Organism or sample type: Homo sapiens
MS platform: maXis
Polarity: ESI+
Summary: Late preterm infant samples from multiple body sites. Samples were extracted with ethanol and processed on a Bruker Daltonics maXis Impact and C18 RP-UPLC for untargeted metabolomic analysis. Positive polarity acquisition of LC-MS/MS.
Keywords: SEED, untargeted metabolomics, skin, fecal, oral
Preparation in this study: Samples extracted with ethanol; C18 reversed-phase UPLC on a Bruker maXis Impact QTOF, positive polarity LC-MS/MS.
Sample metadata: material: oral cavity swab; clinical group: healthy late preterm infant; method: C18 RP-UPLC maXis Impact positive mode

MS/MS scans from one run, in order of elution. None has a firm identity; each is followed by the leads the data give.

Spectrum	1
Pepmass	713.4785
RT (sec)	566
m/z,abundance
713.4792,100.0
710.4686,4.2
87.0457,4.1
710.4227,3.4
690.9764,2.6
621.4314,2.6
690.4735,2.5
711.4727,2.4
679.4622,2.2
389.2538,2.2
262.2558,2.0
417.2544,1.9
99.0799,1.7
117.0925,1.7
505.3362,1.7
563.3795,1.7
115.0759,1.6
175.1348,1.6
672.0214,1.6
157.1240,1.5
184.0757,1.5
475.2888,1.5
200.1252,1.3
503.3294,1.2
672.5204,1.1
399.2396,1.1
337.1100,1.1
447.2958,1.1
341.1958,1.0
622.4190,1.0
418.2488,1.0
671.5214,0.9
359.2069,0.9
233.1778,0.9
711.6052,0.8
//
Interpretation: Neutral losses: C3H9NO2 to 622.4190. Small ions: 87.0457 C4H7O2+.

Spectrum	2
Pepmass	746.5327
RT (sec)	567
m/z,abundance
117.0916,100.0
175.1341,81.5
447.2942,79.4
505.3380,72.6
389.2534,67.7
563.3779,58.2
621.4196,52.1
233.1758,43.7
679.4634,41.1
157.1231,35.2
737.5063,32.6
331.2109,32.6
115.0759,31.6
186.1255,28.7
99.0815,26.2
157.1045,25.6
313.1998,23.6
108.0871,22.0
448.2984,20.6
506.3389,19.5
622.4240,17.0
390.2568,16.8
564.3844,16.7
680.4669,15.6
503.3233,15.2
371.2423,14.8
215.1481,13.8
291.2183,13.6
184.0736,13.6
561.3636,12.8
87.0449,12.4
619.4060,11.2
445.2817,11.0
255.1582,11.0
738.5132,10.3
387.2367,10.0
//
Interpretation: Small ions: 87.0449 C4H7O2+. Candidate ion formulas, none certain: C40H77NO9P+, score 0.23.

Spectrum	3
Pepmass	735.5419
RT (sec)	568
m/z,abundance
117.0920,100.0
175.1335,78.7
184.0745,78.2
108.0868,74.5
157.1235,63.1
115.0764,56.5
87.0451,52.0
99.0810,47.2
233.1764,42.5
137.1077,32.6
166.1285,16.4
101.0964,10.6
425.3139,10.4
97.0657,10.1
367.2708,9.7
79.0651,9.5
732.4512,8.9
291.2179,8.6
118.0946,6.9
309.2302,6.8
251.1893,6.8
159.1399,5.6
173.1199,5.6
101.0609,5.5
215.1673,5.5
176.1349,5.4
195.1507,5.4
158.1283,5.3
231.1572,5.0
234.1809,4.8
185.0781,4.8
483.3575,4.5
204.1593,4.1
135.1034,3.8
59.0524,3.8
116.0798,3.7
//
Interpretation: Ion formula probably C42H76N2O6P+. A better scan would help confirm this. (p = 0.80)

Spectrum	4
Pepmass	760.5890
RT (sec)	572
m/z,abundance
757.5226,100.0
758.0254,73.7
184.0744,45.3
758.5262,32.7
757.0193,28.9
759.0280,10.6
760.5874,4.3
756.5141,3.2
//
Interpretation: Ion formula probably C42H83NO8P+. A better scan would help confirm this. Much of the strong signal is not assigned to this ion.

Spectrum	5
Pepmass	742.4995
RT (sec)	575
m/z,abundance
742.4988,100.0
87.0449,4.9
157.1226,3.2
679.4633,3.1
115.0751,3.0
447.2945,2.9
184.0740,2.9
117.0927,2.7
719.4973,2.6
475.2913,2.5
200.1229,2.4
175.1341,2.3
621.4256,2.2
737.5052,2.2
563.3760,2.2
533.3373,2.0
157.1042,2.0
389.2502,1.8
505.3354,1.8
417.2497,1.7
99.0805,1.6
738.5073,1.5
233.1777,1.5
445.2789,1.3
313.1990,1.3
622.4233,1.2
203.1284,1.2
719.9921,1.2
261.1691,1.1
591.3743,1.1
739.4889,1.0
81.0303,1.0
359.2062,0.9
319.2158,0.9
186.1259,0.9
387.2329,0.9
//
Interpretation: Small ions: 87.0449 C4H7O2+. Candidate ion formulas, none certain: C40H73NO9P+, score 0.19.

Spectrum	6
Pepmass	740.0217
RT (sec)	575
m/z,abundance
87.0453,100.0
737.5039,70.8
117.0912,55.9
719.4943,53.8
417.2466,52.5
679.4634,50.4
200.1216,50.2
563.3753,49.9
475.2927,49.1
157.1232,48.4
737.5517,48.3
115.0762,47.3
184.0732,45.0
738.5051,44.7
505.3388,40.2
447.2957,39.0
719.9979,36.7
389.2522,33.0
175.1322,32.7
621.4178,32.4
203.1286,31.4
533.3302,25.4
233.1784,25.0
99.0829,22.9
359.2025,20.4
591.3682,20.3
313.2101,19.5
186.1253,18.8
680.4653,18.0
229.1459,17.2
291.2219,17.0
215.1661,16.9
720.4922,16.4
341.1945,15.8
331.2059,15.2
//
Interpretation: Small ions: 99.0829 C6H11O+, 87.0453 C4H7O2+.

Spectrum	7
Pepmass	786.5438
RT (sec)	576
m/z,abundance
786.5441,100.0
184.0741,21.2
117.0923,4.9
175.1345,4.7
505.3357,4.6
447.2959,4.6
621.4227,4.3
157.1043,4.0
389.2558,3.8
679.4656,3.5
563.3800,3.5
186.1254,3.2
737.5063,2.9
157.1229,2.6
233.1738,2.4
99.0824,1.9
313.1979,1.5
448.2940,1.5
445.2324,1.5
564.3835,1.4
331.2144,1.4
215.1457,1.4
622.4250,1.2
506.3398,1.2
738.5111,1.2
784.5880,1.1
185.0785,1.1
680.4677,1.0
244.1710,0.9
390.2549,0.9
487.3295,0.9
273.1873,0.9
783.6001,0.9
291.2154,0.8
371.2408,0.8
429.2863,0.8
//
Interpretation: Ion formula probably C44H78NNaO7P+. This ion alone may not settle the call. (p = 0.73)

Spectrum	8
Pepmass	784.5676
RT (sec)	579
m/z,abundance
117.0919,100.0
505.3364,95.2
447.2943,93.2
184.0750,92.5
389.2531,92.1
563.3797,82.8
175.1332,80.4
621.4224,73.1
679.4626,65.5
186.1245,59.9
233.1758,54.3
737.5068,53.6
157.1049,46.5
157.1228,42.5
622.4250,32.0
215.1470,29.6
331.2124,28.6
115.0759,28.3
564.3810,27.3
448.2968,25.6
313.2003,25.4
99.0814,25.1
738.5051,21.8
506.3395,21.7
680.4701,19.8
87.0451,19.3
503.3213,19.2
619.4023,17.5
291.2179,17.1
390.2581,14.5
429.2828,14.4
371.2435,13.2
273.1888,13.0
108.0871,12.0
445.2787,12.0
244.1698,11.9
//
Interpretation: Tentatively arachidonoyl monothiophosphatidylcholine, CCCCCC=CCC=CCC=CCC=CCCCC(=O)SC(COCCCCCCCCCCCCCCCC)COP(=O)(O)OCC[N+](C)(C)C or a related isomer (C44H83NO6PS, [M]+). A better scan would help confirm this. (p = 0.59).
Possible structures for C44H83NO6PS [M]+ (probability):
  arachidonoyl monothiophosphatidylcholine, CCCCCC=CCC=CCC=CCC=CCCCC(=O)SC(COCCCCCCCCCCCCCCCC)COP(=O)(O)OCC[N+](C)(C)C (33%)
  not listed (67%)

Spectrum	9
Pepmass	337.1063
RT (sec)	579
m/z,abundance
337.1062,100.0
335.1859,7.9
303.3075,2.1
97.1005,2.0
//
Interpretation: Ion formula probably C18H18NaO5+. A better scan would help confirm this.

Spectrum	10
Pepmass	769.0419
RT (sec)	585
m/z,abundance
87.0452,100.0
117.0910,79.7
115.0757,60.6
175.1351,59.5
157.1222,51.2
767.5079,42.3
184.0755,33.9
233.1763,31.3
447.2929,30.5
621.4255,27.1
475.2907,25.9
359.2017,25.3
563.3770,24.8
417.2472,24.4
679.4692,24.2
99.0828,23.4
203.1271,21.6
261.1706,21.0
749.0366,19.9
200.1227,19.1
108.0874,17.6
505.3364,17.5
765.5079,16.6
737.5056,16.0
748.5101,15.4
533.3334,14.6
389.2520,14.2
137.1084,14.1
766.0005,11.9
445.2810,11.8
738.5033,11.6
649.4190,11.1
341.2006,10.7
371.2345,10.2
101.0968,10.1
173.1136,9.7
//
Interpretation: Neutral losses: HF to 749.0366. Small ions: 99.0828 C6H11O+, 87.0452 C4H7O2+.

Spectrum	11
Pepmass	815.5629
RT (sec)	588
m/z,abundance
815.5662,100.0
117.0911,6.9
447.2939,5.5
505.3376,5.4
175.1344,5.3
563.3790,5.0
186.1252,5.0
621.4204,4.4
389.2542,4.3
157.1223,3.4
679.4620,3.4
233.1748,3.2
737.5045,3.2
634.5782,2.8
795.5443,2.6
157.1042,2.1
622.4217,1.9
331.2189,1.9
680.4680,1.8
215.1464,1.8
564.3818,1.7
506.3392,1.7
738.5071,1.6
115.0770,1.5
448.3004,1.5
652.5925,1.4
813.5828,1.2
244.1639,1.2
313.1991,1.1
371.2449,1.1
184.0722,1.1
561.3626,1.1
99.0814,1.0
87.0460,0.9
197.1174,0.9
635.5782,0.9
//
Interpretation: Ion formula probably C46H81NaO8P+. This ion alone may not settle the call. (p = 0.78)

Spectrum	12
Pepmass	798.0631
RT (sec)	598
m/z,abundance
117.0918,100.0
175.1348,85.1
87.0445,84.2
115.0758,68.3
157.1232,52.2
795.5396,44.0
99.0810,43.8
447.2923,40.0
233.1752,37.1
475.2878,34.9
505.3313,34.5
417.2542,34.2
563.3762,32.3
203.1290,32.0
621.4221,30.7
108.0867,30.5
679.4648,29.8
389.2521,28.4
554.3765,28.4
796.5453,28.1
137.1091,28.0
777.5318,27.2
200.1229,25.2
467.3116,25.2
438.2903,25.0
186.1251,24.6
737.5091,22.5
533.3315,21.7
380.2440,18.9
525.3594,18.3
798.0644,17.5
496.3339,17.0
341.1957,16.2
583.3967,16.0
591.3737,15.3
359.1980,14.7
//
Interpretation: Small ions: 137.1091 C8H13N2+, 87.0445 C4H7O2+.

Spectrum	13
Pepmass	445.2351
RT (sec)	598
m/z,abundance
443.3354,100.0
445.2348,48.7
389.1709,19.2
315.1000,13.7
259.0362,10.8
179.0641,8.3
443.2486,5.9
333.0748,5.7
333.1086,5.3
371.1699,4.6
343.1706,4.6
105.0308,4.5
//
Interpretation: Ion formula probably C20H39NaO7P+.

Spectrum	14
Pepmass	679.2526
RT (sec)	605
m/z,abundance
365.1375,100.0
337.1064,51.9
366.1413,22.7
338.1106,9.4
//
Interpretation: Candidate ion formulas, none certain: C40H39O10+, score 0.16.

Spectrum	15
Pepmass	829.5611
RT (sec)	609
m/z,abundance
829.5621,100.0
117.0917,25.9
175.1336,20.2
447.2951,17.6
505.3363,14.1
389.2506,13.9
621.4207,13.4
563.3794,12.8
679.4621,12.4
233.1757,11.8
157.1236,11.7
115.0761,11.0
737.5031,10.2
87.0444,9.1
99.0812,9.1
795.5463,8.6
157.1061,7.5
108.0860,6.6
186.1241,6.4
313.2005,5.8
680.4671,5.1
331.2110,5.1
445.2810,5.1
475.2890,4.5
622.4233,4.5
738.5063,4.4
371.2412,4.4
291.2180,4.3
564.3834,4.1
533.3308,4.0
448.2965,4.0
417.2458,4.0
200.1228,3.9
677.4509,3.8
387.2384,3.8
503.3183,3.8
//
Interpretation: Small ions: 87.0444 C4H7O2+.

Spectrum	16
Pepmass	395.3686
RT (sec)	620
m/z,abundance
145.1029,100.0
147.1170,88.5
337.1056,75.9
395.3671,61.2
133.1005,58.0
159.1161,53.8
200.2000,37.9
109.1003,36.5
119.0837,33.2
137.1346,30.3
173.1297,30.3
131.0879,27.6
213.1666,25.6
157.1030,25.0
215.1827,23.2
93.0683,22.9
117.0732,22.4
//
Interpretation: Ion C29H47+, likely [M+H-2H2O]+ of C29H50O2; structure open. Class: Steroids and steroid derivatives. A better scan would help confirm this. (p = 0.81)
